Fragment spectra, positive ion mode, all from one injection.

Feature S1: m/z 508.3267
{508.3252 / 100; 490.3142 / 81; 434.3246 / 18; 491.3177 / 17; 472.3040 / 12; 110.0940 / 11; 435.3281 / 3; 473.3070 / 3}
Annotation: Likely formula C28H45NO7 ([M+H]+, ion C28H46NO7+). (p = 0.82). Observed at 5.5 min.
Annotated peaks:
- 434.3246 = C26H44NO4+ (loss of C2H2O3)
- 472.3040 = C28H42NO5+ (loss of 2 H2O)
- 490.3142 = C28H44NO6+ (loss of H2O)
- 508.3252 = C28H46NO7+ precursor

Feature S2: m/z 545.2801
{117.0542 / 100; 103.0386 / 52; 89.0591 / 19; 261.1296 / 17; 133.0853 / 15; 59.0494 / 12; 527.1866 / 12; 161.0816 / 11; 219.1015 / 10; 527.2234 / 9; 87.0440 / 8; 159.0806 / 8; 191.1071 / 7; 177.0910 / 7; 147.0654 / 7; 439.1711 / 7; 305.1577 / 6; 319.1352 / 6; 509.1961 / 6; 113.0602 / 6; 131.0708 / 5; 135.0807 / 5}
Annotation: Tentatively COC(=O)COCCOCCOCCOCCOCCOCCOCCOCCOCCOCC(=O)O (C23H44O14, [M+H]+). (p = 0.57). Observed at 4.6 min.
Annotated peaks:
- 59.0494 = C3H7O+
- 87.0440 = C4H7O2+
- 89.0591 = C4H9O2+
- 103.0386 = C4H7O3+
- 117.0542 = C5H9O3+
- 133.0853 = C6H13O3+
- 135.0807 = C9H11O+
- 147.0654 = C6H11O4+
- 159.0806 = C11H11O+
- 177.0910 = C11H13O2+
- 219.1015 = C13H15O3+
- 305.1577 = C14H25O7+
Chance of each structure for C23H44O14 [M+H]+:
- 0.57 COC(=O)COCCOCCOCCOCCOCCOCCOCCOCCOCCOCC(=O)O
- 0.43 other

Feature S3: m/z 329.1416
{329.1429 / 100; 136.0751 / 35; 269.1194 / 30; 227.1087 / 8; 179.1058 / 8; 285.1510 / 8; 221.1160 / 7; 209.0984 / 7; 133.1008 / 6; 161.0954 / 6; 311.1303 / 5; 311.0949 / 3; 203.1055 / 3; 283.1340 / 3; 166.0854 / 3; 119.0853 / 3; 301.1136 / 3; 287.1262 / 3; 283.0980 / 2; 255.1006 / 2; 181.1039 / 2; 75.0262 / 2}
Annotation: Mass differences fit H2O to 311.1303, CO2 to 285.1510, C2H4O2 to 269.1194. Low-mass fragments fit 136.0751 C8H10NO+, 133.1008 C10H13+, 119.0853 C9H11+. Often a marker: 136.0751 (tyrosine immonium); isomers are possible. Observed at 3.1 min.

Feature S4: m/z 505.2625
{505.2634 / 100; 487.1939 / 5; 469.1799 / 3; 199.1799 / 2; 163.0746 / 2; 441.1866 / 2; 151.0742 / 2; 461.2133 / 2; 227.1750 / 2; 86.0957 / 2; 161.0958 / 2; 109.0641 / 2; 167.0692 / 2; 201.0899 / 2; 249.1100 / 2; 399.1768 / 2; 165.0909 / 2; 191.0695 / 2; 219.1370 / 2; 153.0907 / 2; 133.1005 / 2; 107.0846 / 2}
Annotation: Low-mass fragments fit 153.0907 C9H13O2+, 133.1005 C10H13+, 109.0641 C7H9O+, 107.0846 C8H11+, 86.0957 C5H12N+. Often a marker: 86.0957 (leucine or isoleucine immonium); isomers are possible. Observed at 5.3 min.

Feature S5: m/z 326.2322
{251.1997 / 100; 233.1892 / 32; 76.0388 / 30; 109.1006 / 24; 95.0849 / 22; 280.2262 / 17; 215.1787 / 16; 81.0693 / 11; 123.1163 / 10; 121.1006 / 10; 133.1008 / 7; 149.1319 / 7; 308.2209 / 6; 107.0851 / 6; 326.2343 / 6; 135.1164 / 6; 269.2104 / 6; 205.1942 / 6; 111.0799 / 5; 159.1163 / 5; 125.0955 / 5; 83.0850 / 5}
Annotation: Tentatively the lipid FA 16:2;O amide of glycine (C18H31NO4, [M+H]+). (p = 0.51). Observed at 4.8 min.
Annotated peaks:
- 76.0388 = C2H6NO2+
- 81.0693 = C6H9+
- 83.0850 = C6H11+
- 95.0849 = C7H11+
- 107.0851 = C8H11+
- 109.1006 = C8H13+
- 111.0799 = C7H11O+
- 121.1006 = C9H13+
- 123.1163 = C9H15+
- 125.0955 = C8H13O+
- 133.1008 = C10H13+
- 135.1164 = C10H15+
- 149.1319 = C11H17+
- 159.1163 = C12H15+
- 205.1942 = C15H25+
- 215.1787 = C16H23+
- 233.1892 = C16H25O+ (loss of C2H7NO3)
- 251.1997 = C16H27O2+ (loss of C2H5NO2)
- 269.2104 = C16H29O3+ (loss of C2H3NO)
- 280.2262 = C17H30NO2+ (loss of CH2O2)
- 308.2209 = C18H30NO3+ (loss of H2O)
- 326.2343 = C18H32NO4+ precursor

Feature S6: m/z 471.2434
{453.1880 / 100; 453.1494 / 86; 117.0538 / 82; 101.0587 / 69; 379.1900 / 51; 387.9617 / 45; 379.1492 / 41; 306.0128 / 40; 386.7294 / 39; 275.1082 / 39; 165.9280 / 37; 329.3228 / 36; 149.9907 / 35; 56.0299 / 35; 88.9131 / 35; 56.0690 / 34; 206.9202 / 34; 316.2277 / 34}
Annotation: Tentative composition C20H39O12+. A better scan would help confirm this. Observed at 4.9 min.

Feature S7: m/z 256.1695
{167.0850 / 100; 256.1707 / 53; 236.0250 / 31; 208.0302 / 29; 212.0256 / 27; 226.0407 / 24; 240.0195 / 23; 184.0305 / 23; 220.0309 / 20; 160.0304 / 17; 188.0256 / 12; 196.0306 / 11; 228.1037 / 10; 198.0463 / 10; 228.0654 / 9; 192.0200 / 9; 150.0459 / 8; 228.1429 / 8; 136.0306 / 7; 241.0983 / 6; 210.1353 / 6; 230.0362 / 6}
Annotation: Tentative composition C17H22NO+. Observed at 5.4 min.

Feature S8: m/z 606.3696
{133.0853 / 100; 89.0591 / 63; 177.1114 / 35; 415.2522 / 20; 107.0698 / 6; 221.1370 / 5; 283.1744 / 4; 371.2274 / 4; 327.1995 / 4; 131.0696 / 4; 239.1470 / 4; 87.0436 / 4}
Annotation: Likely formula C26H52O14 ([M+NH4]+, ion C26H56NO14+). A better scan would help confirm this. (p = 0.90). Observed at 3.6 min.
Annotated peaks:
- 89.0591 = C4H9O2+
- 107.0698 = C4H11O3+
- 133.0853 = C6H13O3+
- 177.1114 = C8H17O4+
- 221.1370 = C10H21O5+
- 283.1744 = C12H27O7+
- 327.1995 = C14H31O8+
- 415.2522 = C18H39O10+
Chance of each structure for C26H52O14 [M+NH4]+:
- 0.24 COC(=O)CCOCCOCCOCCOCCOCCOCCOCCOCCOCCOCCOCCO
- 0.03 OCCOCCOCCOCCOCCOCCOC=COCCOCCOCCOCCOCCOCCO (in silico)
- 0.73 other

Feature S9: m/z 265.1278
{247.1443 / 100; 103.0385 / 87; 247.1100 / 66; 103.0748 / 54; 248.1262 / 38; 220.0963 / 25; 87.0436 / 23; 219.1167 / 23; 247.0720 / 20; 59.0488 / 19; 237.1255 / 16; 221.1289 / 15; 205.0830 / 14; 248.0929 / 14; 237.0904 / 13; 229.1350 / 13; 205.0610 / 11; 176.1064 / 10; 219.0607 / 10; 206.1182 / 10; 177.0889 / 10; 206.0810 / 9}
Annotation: Mass differences fit C6H10O5 to 103.0748. Low-mass fragments fit 103.0748 C5H11O2+, 103.0385 C4H7O3+, 87.0436 C4H7O2+, 59.0488 C3H7O+. Observed at 2.7 min.

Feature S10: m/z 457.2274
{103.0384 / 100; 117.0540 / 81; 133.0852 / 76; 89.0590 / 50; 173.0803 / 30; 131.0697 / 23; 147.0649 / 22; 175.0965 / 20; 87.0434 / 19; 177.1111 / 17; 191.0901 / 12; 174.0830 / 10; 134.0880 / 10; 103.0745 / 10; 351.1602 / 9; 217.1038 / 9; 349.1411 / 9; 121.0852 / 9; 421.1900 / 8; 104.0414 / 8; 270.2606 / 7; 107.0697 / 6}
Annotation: Tentatively COC(=O)COCCOCCOCCOCCOCCOCCOCCOCC(=O)O or a related isomer (C19H36O12, [M+H]+). Class: Carboxylic acids and derivatives. (p = 0.51). Observed at 4.2 min.
Annotated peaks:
- 87.0434 = C4H7O2+
- 89.0590 = C4H9O2+
- 103.0384 = C4H7O3+
- 103.0745 = C5H11O2+
- 107.0697 = C4H11O3+
- 117.0540 = C5H9O3+
- 121.0852 = C5H13O3+
- 131.0697 = C6H11O3+
- 133.0852 = C6H13O3+
- 147.0649 = C6H11O4+
- 173.0803 = C8H13O4+
- 175.0965 = C8H15O4+
- 177.1111 = C8H17O4+
- 191.0901 = C8H15O5+
Chance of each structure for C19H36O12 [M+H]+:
- 0.40 COC(=O)COCCOCCOCCOCCOCCOCCOCCOCC(=O)O
- 0.60 other

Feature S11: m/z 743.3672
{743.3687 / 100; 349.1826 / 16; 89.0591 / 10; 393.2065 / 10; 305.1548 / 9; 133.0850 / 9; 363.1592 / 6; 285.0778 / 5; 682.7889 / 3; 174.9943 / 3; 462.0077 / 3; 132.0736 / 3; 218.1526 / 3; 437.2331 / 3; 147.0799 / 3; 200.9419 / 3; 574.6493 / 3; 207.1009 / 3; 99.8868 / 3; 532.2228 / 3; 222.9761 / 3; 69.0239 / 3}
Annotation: Low-mass fragments fit 133.0850 C6H13O3+, 89.0591 C4H9O2+. Often a marker: 133.0850 (polyethylene glycol unit), 89.0591 (polyethylene glycol unit); isomers are possible. Observed at 5.1 min.

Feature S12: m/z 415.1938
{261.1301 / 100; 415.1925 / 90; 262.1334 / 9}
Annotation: Likely formula C18H32O9 ([M+Na]+, ion C18H32NaO9+). A better scan would help confirm this. (p = 0.73). Observed at 5.1 min.
Annotated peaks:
- 261.1301 = C10H22NaO6+
- 415.1925 = C18H32NaO9+ precursor

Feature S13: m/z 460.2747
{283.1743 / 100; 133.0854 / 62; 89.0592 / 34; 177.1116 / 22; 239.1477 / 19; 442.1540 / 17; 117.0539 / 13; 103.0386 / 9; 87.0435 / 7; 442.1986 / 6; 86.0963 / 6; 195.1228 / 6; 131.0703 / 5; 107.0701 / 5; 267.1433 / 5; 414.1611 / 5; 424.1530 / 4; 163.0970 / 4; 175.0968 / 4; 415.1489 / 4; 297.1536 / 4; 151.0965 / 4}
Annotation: Tentative composition C19H42NO11+. (p = 0.66). Observed at 2.8 min.
Annotated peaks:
- 87.0435 = C4H7O2+
- 89.0592 = C4H9O2+
- 103.0386 = C4H7O3+
- 107.0701 = C4H11O3+
- 117.0539 = C5H9O3+
- 131.0703 = C6H11O3+
- 133.0854 = C6H13O3+
- 177.1116 = C8H17O4+
- 239.1477 = C10H23O6+
- 267.1433 = C11H23O7+
- 283.1743 = C12H27O7+
Chance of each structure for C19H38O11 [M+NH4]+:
- 0.12 O=C(O)CCOCCOCCOCCOCCOCCOCCOCCOCCO
- 0.05 OCCOCCOCCOCCOCCOCCOC1CC(CO)C(O)C(O)C1O (in silico)
- 0.83 other

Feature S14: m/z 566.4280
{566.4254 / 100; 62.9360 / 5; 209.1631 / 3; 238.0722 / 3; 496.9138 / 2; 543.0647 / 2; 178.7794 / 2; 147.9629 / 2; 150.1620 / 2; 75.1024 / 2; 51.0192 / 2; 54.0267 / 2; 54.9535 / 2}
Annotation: Tentative composition C30H56N5O5+. A better scan would help confirm this. Observed at 4.3 min.

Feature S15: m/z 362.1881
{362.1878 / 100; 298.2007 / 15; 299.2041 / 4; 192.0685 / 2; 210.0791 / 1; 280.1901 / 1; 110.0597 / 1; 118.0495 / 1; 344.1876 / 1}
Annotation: Low-mass fragments fit 118.0495 C4H8NO3+, 110.0597 C6H8NO+. Observed at 5.4 min.

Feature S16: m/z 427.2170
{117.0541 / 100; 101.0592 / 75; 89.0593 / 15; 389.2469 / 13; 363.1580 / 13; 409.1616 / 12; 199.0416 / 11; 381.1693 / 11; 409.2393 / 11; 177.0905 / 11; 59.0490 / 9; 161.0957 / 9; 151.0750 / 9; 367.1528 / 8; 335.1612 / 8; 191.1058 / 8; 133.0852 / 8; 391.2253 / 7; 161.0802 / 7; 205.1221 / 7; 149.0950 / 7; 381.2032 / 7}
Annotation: Likely formula C18H34O11 ([M+H]+, ion C18H35O11+). (p = 0.78). Observed at 4.8 min.
Annotated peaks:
- 59.0490 = C3H7O+
- 89.0593 = C4H9O2+
- 101.0592 = C5H9O2+
- 117.0541 = C5H9O3+
- 133.0852 = C6H13O3+
- 149.0950 = C10H13O+
- 151.0750 = C9H11O2+
- 161.0802 = C7H13O4+
- 161.0957 = C11H13O+
- 177.0905 = C11H13O2+
- 191.1058 = C12H15O2+
- 205.1221 = C13H17O2+
Chance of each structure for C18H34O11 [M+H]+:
- 0.15 O=C(O)CCOCCOCCOCCOCCOCCOCCOCCC(=O)O
- 0.11 COC(=O)COCCOCCOCCOCCOCCOCCOCC(=O)OC
- 0.74 other

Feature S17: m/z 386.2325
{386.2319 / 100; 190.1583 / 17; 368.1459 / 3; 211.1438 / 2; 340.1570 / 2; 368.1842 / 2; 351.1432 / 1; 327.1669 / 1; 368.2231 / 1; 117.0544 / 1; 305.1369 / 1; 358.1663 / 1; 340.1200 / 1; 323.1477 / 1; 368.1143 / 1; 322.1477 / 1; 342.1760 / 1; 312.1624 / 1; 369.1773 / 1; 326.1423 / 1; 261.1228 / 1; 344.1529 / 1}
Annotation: Tentative composition C23H32NO4+. (p = 0.53). Observed at 5.0 min.
Annotated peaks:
- 117.0544 = C5H9O3+
- 190.1583 = C13H20N+
- 386.2319 = C23H32NO4+ precursor

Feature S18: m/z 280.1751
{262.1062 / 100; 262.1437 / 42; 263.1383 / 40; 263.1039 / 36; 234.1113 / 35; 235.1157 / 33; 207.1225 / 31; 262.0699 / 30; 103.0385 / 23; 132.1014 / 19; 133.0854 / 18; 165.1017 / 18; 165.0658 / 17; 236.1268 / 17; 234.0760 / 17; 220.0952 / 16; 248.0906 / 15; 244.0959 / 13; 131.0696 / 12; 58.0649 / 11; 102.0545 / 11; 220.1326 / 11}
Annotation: Tentative composition C12H26NO6+. The call may need more than this one scan. Observed at 2.8 min.

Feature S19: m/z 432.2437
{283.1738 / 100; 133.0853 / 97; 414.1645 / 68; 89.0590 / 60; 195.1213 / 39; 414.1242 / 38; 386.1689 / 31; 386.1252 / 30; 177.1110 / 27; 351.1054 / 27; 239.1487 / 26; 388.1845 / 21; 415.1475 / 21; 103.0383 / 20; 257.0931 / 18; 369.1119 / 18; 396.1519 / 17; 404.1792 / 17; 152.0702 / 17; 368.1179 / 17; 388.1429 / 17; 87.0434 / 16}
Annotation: Low-mass fragments fit 152.0702 C8H10NO2+, 133.0853 C6H13O3+, 103.0383 C4H7O3+, 89.0590 C4H9O2+, 87.0434 C4H7O2+. Often a marker: 133.0853 (polyethylene glycol unit), 89.0590 (polyethylene glycol unit); isomers are possible. Observed at 2.9 min.

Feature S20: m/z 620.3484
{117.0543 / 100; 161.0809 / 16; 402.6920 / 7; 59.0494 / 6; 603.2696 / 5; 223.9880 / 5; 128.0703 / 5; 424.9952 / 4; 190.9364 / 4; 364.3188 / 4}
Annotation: Tentatively COC(=O)COCCOCCOCCOCCOCCOCCOCCOCCOCCOCCOCC(=O)OC (C26H50O15, [M+NH4]+). Class: Carboxylic acids and derivatives. (p = 0.58). Observed at 5.3 min.
Annotated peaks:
- 59.0494 = C3H7O+
- 117.0543 = C5H9O3+
- 161.0809 = C7H13O4+
- 223.9880 = CH6NO12+
Chance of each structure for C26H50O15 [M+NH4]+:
- 0.58 COC(=O)COCCOCCOCCOCCOCCOCCOCCOCCOCCOCCOCC(=O)OC
- 0.04 O=C(O)CCOCCOCCOCCOCCOCCOCCOCCOCCOCCOCCOCCC(=O)O
- 0.38 other

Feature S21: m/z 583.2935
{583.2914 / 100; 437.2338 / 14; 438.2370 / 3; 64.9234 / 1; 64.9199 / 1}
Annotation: Tentative composition C24H48NaO14+. This ion alone may not settle the call. (p = 0.84). Observed at 3.6 min.
Annotated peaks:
- 437.2338 = C18H38NaO10+
- 583.2914 = C24H48NaO14+ precursor

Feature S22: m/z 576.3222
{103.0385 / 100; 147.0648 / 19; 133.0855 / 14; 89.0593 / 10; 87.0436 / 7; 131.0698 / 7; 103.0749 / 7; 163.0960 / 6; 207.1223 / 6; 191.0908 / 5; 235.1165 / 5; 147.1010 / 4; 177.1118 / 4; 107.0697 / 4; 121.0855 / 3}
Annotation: Tentatively COC(=O)CCOCCOCCOCCOCCOCCOCCOCCOCCOCCOCC(=O)O or a related isomer (C24H46O14, [M+NH4]+). Class: Carboxylic acids and derivatives. (p = 0.50). Observed at 4.0 min.
Annotated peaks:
- 87.0436 = C4H7O2+
- 89.0593 = C4H9O2+
- 103.0385 = C4H7O3+
- 103.0749 = C5H11O2+
- 131.0698 = C6H11O3+
- 133.0855 = C6H13O3+
- 147.0648 = C6H11O4+
- 147.1010 = C7H15O3+
- 163.0960 = C7H15O4+
- 177.1118 = C8H17O4+
- 191.0908 = C8H15O5+
- 207.1223 = C9H19O5+
- 235.1165 = C10H19O6+
Chance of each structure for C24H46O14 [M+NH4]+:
- 0.27 COC(=O)CCOCCOCCOCCOCCOCCOCCOCCOCCOCCOCC(=O)O
- 0.14 O=CCOCCOCCOCCOCCOCCOCCOCCOCCOCCOCCOCC(=O)O
- 0.14 CC(=O)OCCOCCOCCOCCOCCOCCOCCOCCOCCOCCOCC(=O)O
- 0.04 COC(=O)COCCOCCOCCOCCOCCOCCOCCOCCOCCOCC(=O)OC
- 0.41 other

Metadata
Source given for the study: environmental samples
Mass spectrometer: LTQ Orbitrap Elite
Sample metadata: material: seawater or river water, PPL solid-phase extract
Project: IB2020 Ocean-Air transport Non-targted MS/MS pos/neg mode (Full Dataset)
